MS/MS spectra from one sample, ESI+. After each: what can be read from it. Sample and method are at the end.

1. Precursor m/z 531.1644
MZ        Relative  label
107.0491  100       C7H7O+
123.0439  15        C7H7O2+
215.0703  11        C13H11O3+
217.0495  12        C12H9O4+
241.0493  61        C14H9O4+
259.0598  20        C14H11O5+
265.0494  9         C16H9O4+
267.0648  10        C16H11O4+
271.0598  26        C15H11O5+
283.0598  81        C16H11O5+
Assignment: Best ion formula, uncertain: C30H27O9+. tR 537 s.
Possible structures for C30H26O9 [M+H]+ (probability): 18% Oc1ccc(C2Oc3c(c(O)cc(O)c3C3c4ccc(O)cc4OC(c4ccc(O)cc4)C3O)CC2O)cc1; 7% COc1cc(C2Oc3cc4c(c(O)c3C2c2cc(O)cc(O)c2)CC(O)C(c2ccc(O)cc2)O4)ccc1O; 3% Oc1ccc(C2Oc3cc(O)ccc3C(c3ccc(O)c4c3OC(c3ccc(O)c(O)c3)C(O)C4)C2O)cc1; 72% something else

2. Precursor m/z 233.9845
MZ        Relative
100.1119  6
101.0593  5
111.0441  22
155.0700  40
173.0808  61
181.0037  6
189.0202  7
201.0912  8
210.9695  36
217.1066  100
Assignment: No confident match or formula. tR 543 s.

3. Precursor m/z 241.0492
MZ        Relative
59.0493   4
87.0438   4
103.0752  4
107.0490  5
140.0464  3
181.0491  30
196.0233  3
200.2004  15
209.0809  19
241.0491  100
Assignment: By mass alone: 103.0752 C5H11O2+, 87.0438 C4H7O2+, 59.0493 C3H7O+. tR 543 s.

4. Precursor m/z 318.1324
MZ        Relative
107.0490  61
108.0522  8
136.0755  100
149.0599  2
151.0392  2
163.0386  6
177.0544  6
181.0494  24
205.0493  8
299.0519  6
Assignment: By mass alone: 136.0755 C8H10NO+, 107.0490 C7H7O+. Possible markers: 136.0755 (tyrosine immonium). Ranked ion formulas (unconfirmed): C17H20NO5+ (score 0.37, explains 76%). tR 544 s.

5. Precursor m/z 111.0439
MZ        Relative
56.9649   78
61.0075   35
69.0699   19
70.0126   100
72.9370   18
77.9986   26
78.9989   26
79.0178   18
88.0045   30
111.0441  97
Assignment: C6H7O2+; most likely C6H6O2 as [M+H]+. No structure assigned. Some main peaks are unassigned, so the spectrum may be mixed. tR 544 s.

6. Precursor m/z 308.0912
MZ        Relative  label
119.0852  2
159.1167  2
186.0545  28        C11H8NO2+
214.0495  20        C12H8NO3+
290.0805  100       C18H12NO3+
291.0845  12
Assignment: Best ion formula, uncertain: C18H14NO4+. tR 544 s.
Possible structures for C18H14NO4 [M]+ (probability): 10% 5-methylbenzo[c]phenanthridin-5-ium-2,3,8,9-tetrol, C[n+]1cc2cc(O)c(O)cc2c2ccc3cc(O)c(O)cc3c21; 90% something else

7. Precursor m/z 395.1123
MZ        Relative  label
107.0489  35        C7H7O+
177.0906  14        C11H13O2+
178.0940  14
193.0857  7         C11H13O3+
194.0891  8
215.0699  6         C13H11O3+
241.0488  100       C14H9O4+
242.0525  7
259.0590  5         C14H11O5+
271.0592  6         C15H11O5+
Assignment: C22H19O7+; most likely C22H18O7 as [M+H]+. No structure assigned. tR 548 s.

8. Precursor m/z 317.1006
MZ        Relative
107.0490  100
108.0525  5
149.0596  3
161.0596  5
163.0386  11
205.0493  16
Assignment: Ranked ion formulas (unconfirmed): C17H17O6+ (score 0.84, explains 86%). If right, neutral C17H16O6, [M+H]+. If C17H17O6+: assigned ions: 205.0493 C11H9O4+, 163.0386 C9H7O3+, 161.0596 C10H9O2+, 107.0490 C7H7O+. tR 536 s.

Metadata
Listed for the study as a whole: Aspergillaceae sp., Meruliaceae sp.
MS platform: Q Exactive Plus
Sample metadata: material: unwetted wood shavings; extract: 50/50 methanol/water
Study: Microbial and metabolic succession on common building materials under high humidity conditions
Tags: metabolomics, built environment, wood
Accession: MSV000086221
